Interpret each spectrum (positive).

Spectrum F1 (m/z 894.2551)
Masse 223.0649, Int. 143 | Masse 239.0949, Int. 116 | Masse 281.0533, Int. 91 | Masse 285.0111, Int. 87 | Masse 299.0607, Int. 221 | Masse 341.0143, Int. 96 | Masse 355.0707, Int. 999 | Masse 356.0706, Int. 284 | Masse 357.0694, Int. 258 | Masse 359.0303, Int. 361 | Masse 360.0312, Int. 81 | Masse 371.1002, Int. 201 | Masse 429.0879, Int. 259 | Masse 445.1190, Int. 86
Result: Likely siloxane background ion. It comes off at 10.6 min.

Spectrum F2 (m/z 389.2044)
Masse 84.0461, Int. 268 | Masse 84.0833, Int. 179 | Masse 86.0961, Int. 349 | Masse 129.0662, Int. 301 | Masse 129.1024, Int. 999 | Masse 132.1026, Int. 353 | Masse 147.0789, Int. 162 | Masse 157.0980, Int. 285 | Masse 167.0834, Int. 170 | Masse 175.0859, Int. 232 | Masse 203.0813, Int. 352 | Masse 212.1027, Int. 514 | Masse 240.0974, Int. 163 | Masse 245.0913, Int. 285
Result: C16H29N4O7+; most likely C16H28N4O7 as [M+H]+. No structure assigned. A better scan would help confirm this. It comes off at 3.0 min.
Fragment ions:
  240.0974: C10H14N3O4+
  212.1027: C9H14N3O3+
  203.0813: C11H11N2O2+
  157.0980: C7H13N2O2+
  147.0789: C8H9N3+•
  132.1026: C6H14NO2+
  129.1024: C6H13N2O+
  129.0662: C5H9N2O2+
  86.0961: C5H12N+

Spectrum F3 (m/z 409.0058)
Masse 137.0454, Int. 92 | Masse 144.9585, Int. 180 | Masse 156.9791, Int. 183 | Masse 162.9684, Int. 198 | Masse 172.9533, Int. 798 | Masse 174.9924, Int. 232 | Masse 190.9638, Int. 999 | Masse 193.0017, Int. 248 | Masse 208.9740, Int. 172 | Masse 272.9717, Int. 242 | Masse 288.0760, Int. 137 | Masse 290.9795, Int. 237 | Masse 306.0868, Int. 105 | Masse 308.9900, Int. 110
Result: Likely inorganic or metal-containing ion. It comes off at 0.5 min.

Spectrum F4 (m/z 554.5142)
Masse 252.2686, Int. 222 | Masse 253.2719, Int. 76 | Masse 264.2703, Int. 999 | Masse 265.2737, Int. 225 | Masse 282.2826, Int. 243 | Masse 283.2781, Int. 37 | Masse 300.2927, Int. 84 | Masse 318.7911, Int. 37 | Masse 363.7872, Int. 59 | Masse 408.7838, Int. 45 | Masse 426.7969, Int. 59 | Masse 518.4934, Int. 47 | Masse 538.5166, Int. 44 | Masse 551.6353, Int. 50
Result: A weak lead: Cer 34:1;O3, C34H67NO4, [M+H]+. A better scan would help confirm this. It comes off at 10.7 min.
Fragment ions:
  518.4934: C34H64NO2+ (loss of 2 H2O)
  264.2703: C18H34N+
  252.2686: C17H34N+

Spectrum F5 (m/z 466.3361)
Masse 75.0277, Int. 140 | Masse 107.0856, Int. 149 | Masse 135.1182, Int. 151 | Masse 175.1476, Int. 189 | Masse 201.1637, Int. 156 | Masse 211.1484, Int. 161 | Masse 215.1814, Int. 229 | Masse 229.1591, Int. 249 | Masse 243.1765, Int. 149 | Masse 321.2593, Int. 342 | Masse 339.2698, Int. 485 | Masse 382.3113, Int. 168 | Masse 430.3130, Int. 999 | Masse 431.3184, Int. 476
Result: [M+H]+ of C27H47NO3S; best candidate, uncertain: CSCCNC(=O)CCC(C)C1CCC2C3CCC4CC(O)CCC4(C)C3CC(O)C12C. Likely class: Steroids and steroid derivatives. It comes off at 6.6 min.
Ranked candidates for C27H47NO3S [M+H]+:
  CSCCNC(=O)CCC(C)C1CCC2C3CCC4CC(O)CCC4(C)C3CC(O)C12C (0.54)
  CSCCNC(=O)CCC(C)C1CCC2C3C(O)CC4CC(O)CCC4(C)C3CCC12C (0.06)
  something else (0.40)
Fragment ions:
  430.3130: C27H44NOS+ (loss of 2 H2O)
  382.3113: C26H40NO+ (loss of CH8O2S)
  339.2698: C24H35O+
  321.2593: C24H33+
  229.1591: C16H21O+
  211.1484: C16H19+
  201.1637: C15H21+
  175.1476: C13H19+
  107.0856: C8H11+

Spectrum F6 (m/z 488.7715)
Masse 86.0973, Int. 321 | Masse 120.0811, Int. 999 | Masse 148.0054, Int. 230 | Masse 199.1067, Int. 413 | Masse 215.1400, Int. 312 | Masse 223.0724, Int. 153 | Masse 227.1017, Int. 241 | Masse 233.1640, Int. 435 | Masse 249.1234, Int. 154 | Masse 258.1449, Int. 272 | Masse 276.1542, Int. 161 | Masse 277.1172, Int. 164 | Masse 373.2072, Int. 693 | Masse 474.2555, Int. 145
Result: Small ions: 120.0811 C8H10N+, 86.0973 C5H12N+. Often a marker: 120.0811 (phenylalanine immonium), 86.0973 (leucine or isoleucine immonium); isomers are possible. It comes off at 3.8 min.

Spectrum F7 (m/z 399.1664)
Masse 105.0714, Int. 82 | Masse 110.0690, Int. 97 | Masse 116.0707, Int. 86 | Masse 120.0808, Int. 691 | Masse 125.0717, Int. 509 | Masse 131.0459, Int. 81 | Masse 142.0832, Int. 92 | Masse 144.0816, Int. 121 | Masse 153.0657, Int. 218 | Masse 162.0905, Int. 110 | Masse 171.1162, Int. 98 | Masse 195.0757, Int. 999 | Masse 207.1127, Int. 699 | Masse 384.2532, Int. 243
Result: Small ions: 144.0816 C10H10N+, 125.0717 C6H9N2O+, 120.0808 C8H10N+, 116.0707 C5H10NO2+. Often a marker: 120.0808 (phenylalanine immonium); isomers are possible. It comes off at 4.0 min.

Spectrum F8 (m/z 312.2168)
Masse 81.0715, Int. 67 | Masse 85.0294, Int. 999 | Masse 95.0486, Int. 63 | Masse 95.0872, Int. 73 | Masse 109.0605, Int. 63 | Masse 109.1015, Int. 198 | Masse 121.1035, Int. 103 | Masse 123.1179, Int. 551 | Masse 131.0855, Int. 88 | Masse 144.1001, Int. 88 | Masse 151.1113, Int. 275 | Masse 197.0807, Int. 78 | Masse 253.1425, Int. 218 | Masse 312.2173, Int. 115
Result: Ion formula C17H30NO4+; adduct and structure open. A better scan would help confirm this. It comes off at 4.7 min.
Fragment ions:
  312.2173: C17H30NO4+ (precursor)
  197.0807: C10H13O4+
  151.1113: C10H15O+
  131.0855: C10H11+
  123.1179: C9H15+
  109.1015: C8H13+
  95.0486: C6H7O+
  85.0294: C4H5O2+

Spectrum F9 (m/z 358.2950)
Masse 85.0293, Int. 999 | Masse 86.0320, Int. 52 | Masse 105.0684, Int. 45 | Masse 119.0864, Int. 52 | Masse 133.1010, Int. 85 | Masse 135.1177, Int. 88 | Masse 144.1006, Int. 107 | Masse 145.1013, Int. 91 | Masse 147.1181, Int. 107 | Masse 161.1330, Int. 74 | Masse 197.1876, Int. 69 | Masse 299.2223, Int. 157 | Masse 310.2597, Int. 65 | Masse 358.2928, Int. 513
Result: Precursor loses C3H9N to 299.2223. Tentative formulas, best first: C20H40NO4+ (62% of fragment height). Assuming C20H40NO4+: assigned ions: 299.2223 C17H31O4+, 161.1330 C12H17+, 147.1181 C11H15+, 145.1013 C11H13+, 135.1177 C10H15+, 133.1010 C10H13+, 119.0864 C9H11+, 85.0293 C4H5O2+. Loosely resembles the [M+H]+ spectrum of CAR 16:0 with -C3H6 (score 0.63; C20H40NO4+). It comes off at 6.1 min.

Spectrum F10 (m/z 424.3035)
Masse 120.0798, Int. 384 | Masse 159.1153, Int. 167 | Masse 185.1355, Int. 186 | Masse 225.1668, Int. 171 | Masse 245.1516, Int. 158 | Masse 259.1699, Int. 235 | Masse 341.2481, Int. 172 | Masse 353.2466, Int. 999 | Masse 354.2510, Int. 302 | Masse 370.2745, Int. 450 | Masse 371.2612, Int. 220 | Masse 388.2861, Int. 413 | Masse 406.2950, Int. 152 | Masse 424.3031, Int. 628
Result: Precursor loses H2O to 406.2950. It comes off at 4.4 min.

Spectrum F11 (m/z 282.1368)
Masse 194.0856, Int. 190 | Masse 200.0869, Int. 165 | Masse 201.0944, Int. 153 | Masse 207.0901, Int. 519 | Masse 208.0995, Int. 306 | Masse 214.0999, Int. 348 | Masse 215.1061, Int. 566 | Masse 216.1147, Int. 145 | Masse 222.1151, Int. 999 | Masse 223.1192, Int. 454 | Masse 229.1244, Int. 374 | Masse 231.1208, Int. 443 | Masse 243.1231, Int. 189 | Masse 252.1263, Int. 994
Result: Precursor loses CH2O to 252.1263, C2H4O2 to 222.1151. It comes off at 8.1 min.

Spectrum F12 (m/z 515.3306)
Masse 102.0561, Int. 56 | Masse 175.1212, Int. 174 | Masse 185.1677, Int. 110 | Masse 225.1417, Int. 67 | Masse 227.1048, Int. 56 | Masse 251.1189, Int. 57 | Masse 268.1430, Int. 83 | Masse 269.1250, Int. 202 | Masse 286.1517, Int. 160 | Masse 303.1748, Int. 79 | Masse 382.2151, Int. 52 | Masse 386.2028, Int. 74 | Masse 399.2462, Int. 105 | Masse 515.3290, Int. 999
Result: Ion formula probably C22H43N8O6+. The call may need more than this one scan. It comes off at 2.8 min.
Fragment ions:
  515.3290: C22H43N8O6+ (precursor)
  399.2462: C16H31N8O4+
  286.1517: C11H20N5O4+
  269.1250: C11H17N4O4+
  251.1189: C16H15N2O+
  227.1048: C11H11N6+
  102.0561: C4H8NO2+

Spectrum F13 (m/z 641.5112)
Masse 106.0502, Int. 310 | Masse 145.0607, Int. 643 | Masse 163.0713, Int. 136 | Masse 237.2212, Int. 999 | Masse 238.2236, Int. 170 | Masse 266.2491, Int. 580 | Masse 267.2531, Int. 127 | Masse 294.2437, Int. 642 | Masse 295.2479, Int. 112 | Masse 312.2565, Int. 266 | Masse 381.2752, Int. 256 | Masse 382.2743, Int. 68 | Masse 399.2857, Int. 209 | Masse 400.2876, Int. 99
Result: C36H69N2O7+; most likely C36H68N2O7 as [M+H]+. No structure assigned. Likely class: Carboxylic acids and derivatives. It comes off at 10.3 min.
Ranked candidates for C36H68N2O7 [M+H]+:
  Topostin D (D640), CCCCCCCCCCCCCC(CC(=O)NCC(=O)NC(CO)C(=O)O)OC(=O)CCCCCCCCCCCC(C)C (0.21)
  CC(C)CCCCCCCCCCCC(=O)OC(CCCCCCCCCCC(C)C)CC(=O)NCC(=O)NC(CO)C(=O)O (0.20)
  NAGlySer 15:0/16:0, CCCCCCCCCCCCCCC(=O)OC(CCCCCCCC)CCCCCCC(=O)NCC(=O)NC(CO)C(=O)O (0.13)
  something else (0.46)
Fragment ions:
  399.2857: C21H39N2O5+
  381.2752: C21H37N2O4+
  312.2565: C21H32N2+•
  294.2437: C18H32NO2+
  266.2491: C17H32NO+
  237.2212: C16H29O+
  163.0713: C5H11N2O4+
  145.0607: C5H9N2O3+
  106.0502: C3H8NO3+

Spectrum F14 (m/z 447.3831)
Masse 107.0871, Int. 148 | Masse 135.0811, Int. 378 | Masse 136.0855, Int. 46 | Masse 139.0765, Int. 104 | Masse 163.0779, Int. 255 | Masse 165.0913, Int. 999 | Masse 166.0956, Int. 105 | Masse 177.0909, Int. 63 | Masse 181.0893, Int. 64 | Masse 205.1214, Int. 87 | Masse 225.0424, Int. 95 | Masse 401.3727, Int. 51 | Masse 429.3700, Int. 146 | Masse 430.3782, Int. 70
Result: Ion formula probably C29H51O3+. The call may need more than this one scan. It comes off at 10.6 min.
Ranked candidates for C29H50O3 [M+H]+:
  Tocopherylquinone, CC1=C(C)C(=O)C(CCC(C)(O)CCCC(C)CCCC(C)CCCC(C)C)=C(C)C1=O (0.21)
  Cc1c(O)c(C)c2c(c1CO)OC(C)(CCCC(C)CCCC(C)CCCC(C)C)CC2 (0.10)
  Cc1c(C)c2c(c(C)c1O)CCC(C)(CCCC(C)CCCC(C)CCCC(C)(C)O)O2 (0.04)
  CC1=C(C)C(C)(O)C(=O)C2=C1OC(C)(CCCC(C)CCCC(C)CCCC(C)C)CC2 (0.03)
  CCCCCCCCCCCCCCCCC(C)(O)CCC1=C(C)C(=O)C(C)=C(C)C1=O (0.03)
  something else (0.59)
Fragment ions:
  177.0909: C11H13O2+
  165.0913: C10H13O2+
  139.0765: C8H11O2+
  135.0811: C9H11O+

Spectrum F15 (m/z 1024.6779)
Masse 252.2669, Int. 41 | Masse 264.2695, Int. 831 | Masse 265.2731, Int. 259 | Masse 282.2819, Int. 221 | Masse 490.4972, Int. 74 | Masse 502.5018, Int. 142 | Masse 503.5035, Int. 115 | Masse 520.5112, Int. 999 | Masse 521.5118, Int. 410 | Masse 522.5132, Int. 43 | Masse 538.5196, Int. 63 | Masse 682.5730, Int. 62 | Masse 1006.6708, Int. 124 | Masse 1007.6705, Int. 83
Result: Ion formula C52H98NO18+; adduct and structure open. Some main peaks are unassigned, so the spectrum may be mixed. It comes off at 9.5 min.

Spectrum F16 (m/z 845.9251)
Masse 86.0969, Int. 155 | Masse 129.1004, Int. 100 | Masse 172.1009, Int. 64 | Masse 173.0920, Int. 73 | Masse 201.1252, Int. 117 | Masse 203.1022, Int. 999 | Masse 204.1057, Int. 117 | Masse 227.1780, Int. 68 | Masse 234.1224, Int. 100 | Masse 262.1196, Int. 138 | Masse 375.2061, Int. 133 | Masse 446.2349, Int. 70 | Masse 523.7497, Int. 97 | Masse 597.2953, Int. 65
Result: Small ions: 173.0920 C7H13N2O3+, 86.0969 C5H12N+. Often a marker: 86.0969 (leucine or isoleucine immonium); isomers are possible. It comes off at 4.2 min.

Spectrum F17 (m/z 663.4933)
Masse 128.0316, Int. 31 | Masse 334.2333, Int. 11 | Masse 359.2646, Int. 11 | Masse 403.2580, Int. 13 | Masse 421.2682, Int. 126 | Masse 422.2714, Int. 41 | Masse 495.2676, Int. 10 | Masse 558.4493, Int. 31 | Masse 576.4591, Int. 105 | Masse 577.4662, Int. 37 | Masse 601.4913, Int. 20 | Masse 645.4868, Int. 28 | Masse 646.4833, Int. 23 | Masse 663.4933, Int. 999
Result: Tentatively Topostin D (D640), CCCCCCCCCCCCCC(CC(=O)NCC(=O)NC(CO)C(=O)O)OC(=O)CCCCCCCCCCCC(C)C or a related isomer (C36H68N2O7, [M+Na]+). It comes off at 10.3 min.
Ranked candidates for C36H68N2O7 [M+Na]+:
  CC(C)CCCCCCCCCCCC(=O)OC(CCCCCCCCCCC(C)C)CC(=O)NCC(=O)NC(CO)C(=O)O (0.30)
  Topostin D (D640), CCCCCCCCCCCCCC(CC(=O)NCC(=O)NC(CO)C(=O)O)OC(=O)CCCCCCCCCCCC(C)C (0.11)
  NAGlySer 15:0/16:0, CCCCCCCCCCCCCCC(=O)OC(CCCCCCCC)CCCCCCC(=O)NCC(=O)NC(CO)C(=O)O (0.04)
  CC(C)CCCCCCCCCCCC(CC(=O)NCC(=O)NC(CO)C(=O)O)OC(=O)CCCCCCCCCCC(C)C (in silico) (0.03)
  something else (0.52)
Fragment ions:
  663.4933: C36H68N2NaO7+ (precursor)
  601.4913: C35H66N2NaO4+ (loss of CH2O3)
  576.4591: C33H63NNaO5+ (loss of C3H5NO2)
  558.4493: C33H61NNaO4+
  421.2682: C21H38N2NaO5+
  403.2580: C21H36N2NaO4+
  128.0316: C3H7NNaO3+

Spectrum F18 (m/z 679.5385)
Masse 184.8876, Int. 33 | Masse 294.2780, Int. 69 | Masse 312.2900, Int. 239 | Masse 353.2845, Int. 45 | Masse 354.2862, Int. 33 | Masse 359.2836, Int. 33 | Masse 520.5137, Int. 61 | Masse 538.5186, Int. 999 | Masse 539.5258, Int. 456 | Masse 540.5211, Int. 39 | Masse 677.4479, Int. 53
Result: A weak lead: PE-Cer 34:0;O3, C36H75N2O7P, [M+H]+. It comes off at 9.3 min.
Fragment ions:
  538.5186: C34H68NO3+
  353.2845: C25H37O+
  312.2900: C19H38NO2+

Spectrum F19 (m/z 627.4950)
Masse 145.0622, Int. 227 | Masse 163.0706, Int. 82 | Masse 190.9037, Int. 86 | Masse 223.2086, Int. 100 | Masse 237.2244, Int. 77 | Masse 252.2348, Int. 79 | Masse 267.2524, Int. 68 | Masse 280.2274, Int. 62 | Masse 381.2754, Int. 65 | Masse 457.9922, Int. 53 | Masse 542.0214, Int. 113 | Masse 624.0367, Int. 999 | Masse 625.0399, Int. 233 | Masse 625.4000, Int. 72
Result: Ion formula probably C35H67N2O7+. This ion alone may not settle the call. Some main peaks are unassigned, so the spectrum may be mixed. It comes off at 10.1 min.

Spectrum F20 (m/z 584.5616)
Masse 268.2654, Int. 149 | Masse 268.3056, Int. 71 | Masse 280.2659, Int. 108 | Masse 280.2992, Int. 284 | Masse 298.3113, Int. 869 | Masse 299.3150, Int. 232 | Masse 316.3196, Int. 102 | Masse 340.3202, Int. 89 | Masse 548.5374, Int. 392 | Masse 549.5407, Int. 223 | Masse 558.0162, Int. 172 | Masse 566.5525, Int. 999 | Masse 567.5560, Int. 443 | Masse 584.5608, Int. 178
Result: A weak lead: Cer 36:0;O3, C36H73NO4, [M+H]+. The call may need more than this one scan. It comes off at 11.1 min.
Fragment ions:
  584.5608: C36H74NO4+ (precursor)
  566.5525: C36H72NO3+ (loss of H2O)
  340.3202: C21H42NO2+
  298.3113: C19H40NO+
  280.2992: C19H38N+

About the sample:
Organism or sample type: Acinonyx jubatus
Mass spectrometer: maXis
Study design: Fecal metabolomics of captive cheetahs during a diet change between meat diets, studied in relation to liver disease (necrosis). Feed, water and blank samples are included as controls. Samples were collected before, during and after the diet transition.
Sample: material: feces; health: healthy; method: C18 positive ESI maXis; treatment: original diet (Special Beef)
Title: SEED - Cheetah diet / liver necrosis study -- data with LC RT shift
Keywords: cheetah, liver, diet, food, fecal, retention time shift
